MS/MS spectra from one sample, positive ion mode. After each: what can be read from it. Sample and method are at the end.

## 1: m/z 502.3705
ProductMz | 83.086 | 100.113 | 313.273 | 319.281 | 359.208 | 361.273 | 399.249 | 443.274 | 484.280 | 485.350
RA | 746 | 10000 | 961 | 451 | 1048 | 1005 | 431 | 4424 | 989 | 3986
Ion formula probably C27H52NO7+. A better scan would help confirm this. Estimated probability 0.61. tR 1.5 min.
Peak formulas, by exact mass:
83.086: C6H11+
359.208: C18H31O7+
485.350: C27H49O7+

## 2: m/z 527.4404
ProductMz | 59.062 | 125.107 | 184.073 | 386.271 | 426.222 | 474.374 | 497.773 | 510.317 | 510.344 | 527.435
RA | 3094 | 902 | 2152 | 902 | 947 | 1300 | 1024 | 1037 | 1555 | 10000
Small ions: 125.107 C7H13N2+, 59.062 C2H7N2+. No confident formula. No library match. tR 1.5 min.

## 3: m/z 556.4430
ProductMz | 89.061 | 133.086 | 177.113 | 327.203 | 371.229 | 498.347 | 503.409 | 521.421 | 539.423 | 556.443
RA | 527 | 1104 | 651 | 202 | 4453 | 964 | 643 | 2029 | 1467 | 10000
Tentatively Octaethylene glycol monododecyl ether, CCCCCCCCCCCCOCCOCCOCCOCCOCCOCCOCCOCCO or a related isomer (C28H58O9, [M+NH4]+). Class: Organooxygen compounds. Estimated probability 0.60. tR 1.5 min.
Peak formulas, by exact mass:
133.086: C6H13O3+
177.113: C8H17O4+
327.203: C14H31O8+
371.229: C16H35O9+
556.443: precursor
Possible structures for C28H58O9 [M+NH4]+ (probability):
Octaethylene glycol monododecyl ether, CCCCCCCCCCCCOCCOCCOCCOCCOCCOCCOCCOCCO 0.60
CCCCCCCCCCC(C)OCCOCCOCCOCCOCCOCCOCCOCCO (in silico) 0.03
not listed 0.37

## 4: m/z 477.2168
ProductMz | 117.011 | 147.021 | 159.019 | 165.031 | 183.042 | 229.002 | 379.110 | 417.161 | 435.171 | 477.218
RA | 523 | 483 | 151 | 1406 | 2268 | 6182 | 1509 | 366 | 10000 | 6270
Ion formula probably C22H39O7P2+. Class: Benzene and substituted derivatives. Estimated probability 0.74. tR 1.7 min.
Peak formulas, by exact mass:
147.021: C5H8O3P+
165.031: C5H10O4P+
229.002: C5H11O6P2+
379.110: C15H25O7P2+
435.171: C19H33O7P2+
477.218: precursor

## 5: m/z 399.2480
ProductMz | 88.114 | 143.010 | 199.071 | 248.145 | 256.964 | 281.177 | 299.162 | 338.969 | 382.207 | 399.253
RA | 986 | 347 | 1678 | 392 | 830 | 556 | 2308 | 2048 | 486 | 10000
[M+H]+ of C18H39O7P, probably Tri(butoxyethyl)phosphate, CCCCOCCOP(=O)(OCCOCCCC)OCCOCCCC. tR 1.7 min.

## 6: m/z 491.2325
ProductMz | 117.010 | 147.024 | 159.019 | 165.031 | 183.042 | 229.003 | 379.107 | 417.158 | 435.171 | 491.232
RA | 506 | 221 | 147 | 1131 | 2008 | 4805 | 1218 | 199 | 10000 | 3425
Ion formula probably C23H41O7P2+. Class: Benzene and substituted derivatives. Estimated probability 0.59. tR 1.7 min.
Peak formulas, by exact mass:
165.031: C5H10O4P+
229.003: C5H11O6P2+
379.107: C15H25O7P2+
435.171: C19H33O7P2+
491.232: precursor

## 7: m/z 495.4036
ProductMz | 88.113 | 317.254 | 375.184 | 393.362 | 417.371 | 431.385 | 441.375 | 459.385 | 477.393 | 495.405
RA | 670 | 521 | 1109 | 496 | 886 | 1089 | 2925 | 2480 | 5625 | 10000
Ion formula probably C30H55O5+. A better scan would help confirm this. Estimated probability 0.78. tR 1.7 min.
Peak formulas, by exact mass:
441.375: C30H49O2+
459.385: C30H51O3+
477.393: C30H53O4+
495.405: precursor

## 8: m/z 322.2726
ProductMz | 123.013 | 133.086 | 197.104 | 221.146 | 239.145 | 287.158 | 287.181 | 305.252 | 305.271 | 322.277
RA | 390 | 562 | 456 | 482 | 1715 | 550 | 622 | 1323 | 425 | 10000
Ion formula probably C20H36NO2+. A better scan would help confirm this. tR 1.8 min.

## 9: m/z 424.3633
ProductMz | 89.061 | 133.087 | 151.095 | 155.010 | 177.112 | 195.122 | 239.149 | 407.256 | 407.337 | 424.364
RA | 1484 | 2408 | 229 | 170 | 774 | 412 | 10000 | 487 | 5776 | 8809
Likely Laureth-5, CCCCCCCCCCCCOCCOCCOCCOCCOCCO or a close isomer (C22H46O6, [M+NH4]+). Class: Organooxygen compounds. Estimated probability 0.78. tR 1.8 min.
Peak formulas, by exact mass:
195.122: C8H19O5+
239.149: C10H23O6+
407.337: C22H47O6+
424.364: precursor
Possible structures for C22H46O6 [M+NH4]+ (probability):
Laureth-5, CCCCCCCCCCCCOCCOCCOCCOCCOCCO 0.78
CCCCCCCCCCC(C)OCCOCCOCCOCCOCCO 0.04
not listed 0.18

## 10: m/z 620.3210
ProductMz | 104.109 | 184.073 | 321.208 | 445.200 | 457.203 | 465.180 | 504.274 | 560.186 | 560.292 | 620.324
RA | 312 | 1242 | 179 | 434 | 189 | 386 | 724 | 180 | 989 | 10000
No confident formula. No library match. tR 1.8 min.

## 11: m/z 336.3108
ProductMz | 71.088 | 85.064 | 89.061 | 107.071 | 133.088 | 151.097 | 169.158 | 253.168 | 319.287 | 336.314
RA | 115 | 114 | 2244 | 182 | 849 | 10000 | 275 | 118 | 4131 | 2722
Likely Triethylene Glycol Monododecyl Ether, CCCCCCCCCCCCOCCOCCOCCO or a close isomer (C18H38O4, [M+NH4]+). Class: Organooxygen compounds. Estimated probability 0.80. tR 1.8 min.
Peak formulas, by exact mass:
151.097: C6H15O4+
319.287: C18H39O4+
336.314: precursor
Possible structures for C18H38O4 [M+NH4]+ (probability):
Triethylene Glycol Monododecyl Ether, CCCCCCCCCCCCOCCOCCOCCO 0.80
2-[2-[2-(10-methylundecoxy)ethoxy]ethoxy]ethanol, CC(C)CCCCCCCCCOCCOCCOCCO 0.03
not listed 0.17

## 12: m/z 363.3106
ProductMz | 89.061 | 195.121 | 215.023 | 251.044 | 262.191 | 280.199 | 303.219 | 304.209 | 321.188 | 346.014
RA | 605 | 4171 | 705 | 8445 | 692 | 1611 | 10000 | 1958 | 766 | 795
Ion formula probably C20H43O5+. A better scan would help confirm this. tR 1.8 min.

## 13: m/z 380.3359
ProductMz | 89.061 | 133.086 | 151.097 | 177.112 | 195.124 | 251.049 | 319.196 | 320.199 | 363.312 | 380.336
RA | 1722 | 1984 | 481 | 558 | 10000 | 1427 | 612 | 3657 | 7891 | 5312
Likely 3,6,9,12-Tetraoxatetracosan-1-ol, CCCCCCCCCCCCOCCOCCOCCOCCO or a close isomer (C20H42O5, [M+NH4]+). Class: Organooxygen compounds. Estimated probability 0.76. tR 1.8 min.
Peak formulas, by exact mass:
151.097: C6H15O4+
195.124: C8H19O5+
363.312: C20H43O5+
380.336: precursor
Possible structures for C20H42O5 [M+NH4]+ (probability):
3,6,9,12-Tetraoxatetracosan-1-ol, CCCCCCCCCCCCOCCOCCOCCOCCO 0.76
2-[2-[2-[2-(3-methylundecoxy)ethoxy]ethoxy]ethoxy]ethanol, CCCCCCCCC(C)CCOCCOCCOCCOCCO 0.04
not listed 0.20

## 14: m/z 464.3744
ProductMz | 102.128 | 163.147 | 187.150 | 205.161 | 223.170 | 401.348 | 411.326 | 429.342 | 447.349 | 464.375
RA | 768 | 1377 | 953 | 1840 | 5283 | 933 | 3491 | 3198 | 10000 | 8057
Likely formula C28H46O4 ([M+NH4]+, ion C28H50NO4+). Estimated probability 0.76. tR 1.8 min.
Peak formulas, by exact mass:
187.150: C14H19+
223.170: C14H23O2+
411.326: C28H43O2+
447.349: C28H47O4+
464.375: precursor

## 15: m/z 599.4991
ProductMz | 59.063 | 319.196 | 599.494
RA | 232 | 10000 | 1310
Ion formula probably C34H67N2O6+. Another ion of the same compound would help confirm this. tR 1.8 min.

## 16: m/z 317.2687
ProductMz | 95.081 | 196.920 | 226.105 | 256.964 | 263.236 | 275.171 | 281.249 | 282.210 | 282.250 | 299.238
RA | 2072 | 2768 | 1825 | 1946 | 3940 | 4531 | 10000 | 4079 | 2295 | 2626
Tentatively 9,10-Dihydroxystearic acid, CCCCCCCCC(O)C(O)CCCCCCCC(=O)O or a related isomer (C18H36O4, [M+H]+). tR 1.8 min.

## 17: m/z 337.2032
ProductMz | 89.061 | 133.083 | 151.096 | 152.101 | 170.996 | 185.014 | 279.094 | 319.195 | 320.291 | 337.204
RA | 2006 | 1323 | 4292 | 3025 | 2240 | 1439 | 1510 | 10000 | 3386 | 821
Precursor loses H2O to 319.195. Small ions: 89.061 C4H9O2+. No confident formula. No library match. tR 1.9 min.

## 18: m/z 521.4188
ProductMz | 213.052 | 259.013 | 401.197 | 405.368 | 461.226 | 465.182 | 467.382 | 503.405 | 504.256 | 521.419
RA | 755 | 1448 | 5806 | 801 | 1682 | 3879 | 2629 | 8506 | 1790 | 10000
Ion formula probably C32H57O5+. A better scan would help confirm this. tR 1.9 min.

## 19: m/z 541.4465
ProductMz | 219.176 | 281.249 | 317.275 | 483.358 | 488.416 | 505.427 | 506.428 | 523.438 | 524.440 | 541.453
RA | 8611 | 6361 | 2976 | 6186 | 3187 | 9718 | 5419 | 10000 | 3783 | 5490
Ion formula probably C32H61O6+. A better scan would help confirm this. Estimated probability 0.75. tR 1.9 min.
Peak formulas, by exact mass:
219.176: C15H23O+
281.249: C18H33O2+
505.427: C32H57O4+
523.438: C32H59O5+
541.453: precursor

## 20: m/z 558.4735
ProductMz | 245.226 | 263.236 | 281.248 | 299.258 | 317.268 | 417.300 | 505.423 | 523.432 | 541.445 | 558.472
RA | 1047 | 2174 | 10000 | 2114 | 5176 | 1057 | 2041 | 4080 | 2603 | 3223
Ion formula probably C32H64NO6+. Estimated probability 0.89. tR 1.9 min.
Peak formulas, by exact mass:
281.248: C18H33O2+
299.258: C18H35O3+
317.268: C18H37O4+
541.445: C32H61O6+
558.472: precursor

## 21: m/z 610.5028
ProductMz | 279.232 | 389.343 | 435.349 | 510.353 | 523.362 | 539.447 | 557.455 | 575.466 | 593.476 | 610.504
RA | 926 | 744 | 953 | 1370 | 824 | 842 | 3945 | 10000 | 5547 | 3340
Ion formula C36H68NO6+; adduct and structure open. A better scan would help confirm this. tR 1.9 min.

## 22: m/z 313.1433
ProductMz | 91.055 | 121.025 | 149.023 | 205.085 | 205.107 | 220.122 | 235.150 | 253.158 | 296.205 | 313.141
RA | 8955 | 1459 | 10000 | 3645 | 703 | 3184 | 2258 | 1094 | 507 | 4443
Likely Benzyl butyl phthalate, CCCCOC(=O)c1ccccc1C(=O)OCc1ccccc1 or a close isomer (C19H20O4, [M+H]+). Class: Benzene and substituted derivatives. Estimated probability 0.79. tR 1.9 min.
Peak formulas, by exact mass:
91.055: C7H7+
149.023: C8H5O3+
235.150: C18H19+
313.141: precursor
Possible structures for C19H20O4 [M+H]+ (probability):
Benzyl butyl phthalate, CCCCOC(=O)c1ccccc1C(=O)OCc1ccccc1 0.44
not listed 0.56

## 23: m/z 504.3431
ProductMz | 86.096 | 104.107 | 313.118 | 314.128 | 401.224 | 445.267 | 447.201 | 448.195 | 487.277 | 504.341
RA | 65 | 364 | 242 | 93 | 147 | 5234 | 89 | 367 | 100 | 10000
Ion formula C24H52NNaO6P+; adduct and structure open. Another ion of the same compound would help confirm this. tR 1.9 min.

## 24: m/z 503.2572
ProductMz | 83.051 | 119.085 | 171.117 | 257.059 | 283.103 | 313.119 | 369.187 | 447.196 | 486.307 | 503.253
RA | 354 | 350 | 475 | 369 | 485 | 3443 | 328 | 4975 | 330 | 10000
Precursor loses C4H8 to 447.196. Small ions: 171.117 C13H15+, 119.085 C9H11+. No confident formula. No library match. tR 2.0 min.

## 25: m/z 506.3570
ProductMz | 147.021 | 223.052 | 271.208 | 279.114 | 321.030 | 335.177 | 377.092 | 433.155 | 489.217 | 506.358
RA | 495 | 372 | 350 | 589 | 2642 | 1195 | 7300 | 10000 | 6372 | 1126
Ion formula probably C26H53NO6P+. Some main peaks are unassigned, so the spectrum may be mixed. tR 2.0 min.

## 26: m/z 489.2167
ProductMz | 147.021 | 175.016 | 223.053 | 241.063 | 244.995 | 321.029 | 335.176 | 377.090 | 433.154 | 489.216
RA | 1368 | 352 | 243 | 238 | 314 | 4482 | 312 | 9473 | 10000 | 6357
Ion formula probably C23H39O7P2+. Another ion of the same compound would help confirm this. Estimated probability 0.66. tR 2.1 min.
Peak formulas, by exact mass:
147.021: C5H8O3P+
321.029: C11H15O7P2+
433.154: C19H31O7P2+
489.216: precursor

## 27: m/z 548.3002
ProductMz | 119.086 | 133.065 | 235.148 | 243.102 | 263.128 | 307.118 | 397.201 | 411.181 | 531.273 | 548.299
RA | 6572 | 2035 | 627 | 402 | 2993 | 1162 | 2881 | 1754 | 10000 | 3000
Likely formula C33H38O6 ([M+NH4]+, ion C33H42NO6+). Estimated probability 0.90. tR 2.1 min.
Peak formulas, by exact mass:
119.086: C9H11+
133.065: C9H9O+
235.148: C18H19+
243.102: C15H15O3+
263.128: C15H19O4+
307.118: C16H19O6+
397.201: C24H29O5+
411.181: C24H27O6+
548.299: precursor

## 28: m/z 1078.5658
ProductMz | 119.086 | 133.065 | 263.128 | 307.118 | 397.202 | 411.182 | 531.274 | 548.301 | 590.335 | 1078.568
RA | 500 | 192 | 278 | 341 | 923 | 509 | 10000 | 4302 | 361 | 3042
Ion formula probably C66H80NO12+. Another ion of the same compound would help confirm this. Some main peaks are unassigned, so the spectrum may be mixed. tR 2.1 min.

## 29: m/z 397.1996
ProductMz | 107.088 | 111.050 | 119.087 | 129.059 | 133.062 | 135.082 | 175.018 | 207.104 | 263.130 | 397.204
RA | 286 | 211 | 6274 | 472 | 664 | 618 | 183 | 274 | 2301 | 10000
Ion formula C24H29O5+; adduct and structure open. Estimated probability 0.94. tR 2.1 min.
Peak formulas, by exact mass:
119.087: C9H11+
135.082: C9H11O+
263.130: C15H19O4+
397.204: precursor
Possible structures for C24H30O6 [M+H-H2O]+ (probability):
Dimethyldibenzylidene sorbitol, Cc1ccc(C2OC3COC(c4ccc(C)c(C)c4)OC3C(C(O)CO)O2)cc1C 0.21
Cc1ccc(C)c(C2OC3COC(c4cc(C)ccc4C)OC3C(C(O)CO)O2)c1 0.04
not listed 0.75

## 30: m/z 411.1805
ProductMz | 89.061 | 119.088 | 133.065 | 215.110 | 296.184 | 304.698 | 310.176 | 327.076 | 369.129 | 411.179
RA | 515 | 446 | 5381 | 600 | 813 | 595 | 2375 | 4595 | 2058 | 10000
Small ions: 89.061 C4H9O2+. No confident formula. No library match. tR 2.1 min.

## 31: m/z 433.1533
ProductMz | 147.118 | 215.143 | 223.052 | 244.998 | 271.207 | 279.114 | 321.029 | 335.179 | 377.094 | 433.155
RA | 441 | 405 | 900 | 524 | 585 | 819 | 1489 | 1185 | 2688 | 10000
Ion formula probably C24H27NaO4P+. Another ion of the same compound would help confirm this. Estimated probability 0.62. tR 2.1 min.
Peak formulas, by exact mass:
147.118: C11H15+
244.998: C10H7NaO4P+
321.029: C16H11NaO4P+
377.094: C20H19NaO4P+
433.155: precursor

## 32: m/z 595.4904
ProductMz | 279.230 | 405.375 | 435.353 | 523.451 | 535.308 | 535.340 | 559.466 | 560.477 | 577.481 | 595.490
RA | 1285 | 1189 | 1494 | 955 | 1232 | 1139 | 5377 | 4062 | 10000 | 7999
Ion formula probably C36H67O6+. A better scan would help confirm this. tR 2.1 min.

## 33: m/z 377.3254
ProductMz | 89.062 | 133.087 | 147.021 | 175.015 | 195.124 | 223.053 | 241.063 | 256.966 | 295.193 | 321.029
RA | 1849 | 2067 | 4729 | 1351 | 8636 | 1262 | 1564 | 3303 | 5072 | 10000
Ion formula probably C21H45O5+. tR 2.1 min.

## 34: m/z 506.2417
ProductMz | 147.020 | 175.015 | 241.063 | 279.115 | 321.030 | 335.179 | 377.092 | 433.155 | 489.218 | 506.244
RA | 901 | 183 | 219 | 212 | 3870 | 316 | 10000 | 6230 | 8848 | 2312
Likely formula C23H38O7P2 ([M+NH4]+, ion C23H42NO7P2+). Estimated probability 0.81. tR 2.1 min.
Peak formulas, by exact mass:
321.030: C11H15O7P2+
377.092: C15H23O7P2+
433.155: C19H31O7P2+
489.218: C23H39O7P2+
506.244: precursor
Possible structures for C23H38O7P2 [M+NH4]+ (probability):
CC(C)(C)c1cc(C(C)(C)C)c(OP2OCC3(CO2)COP(=O)(O)OC3)c(C(C)(C)C)c1 (in silico) 0.18
not listed 0.82

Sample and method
Source: Homo sapiens
Material: plasma
Treatment: peak exercise
Clinical group: scleroderma with PAH
Method: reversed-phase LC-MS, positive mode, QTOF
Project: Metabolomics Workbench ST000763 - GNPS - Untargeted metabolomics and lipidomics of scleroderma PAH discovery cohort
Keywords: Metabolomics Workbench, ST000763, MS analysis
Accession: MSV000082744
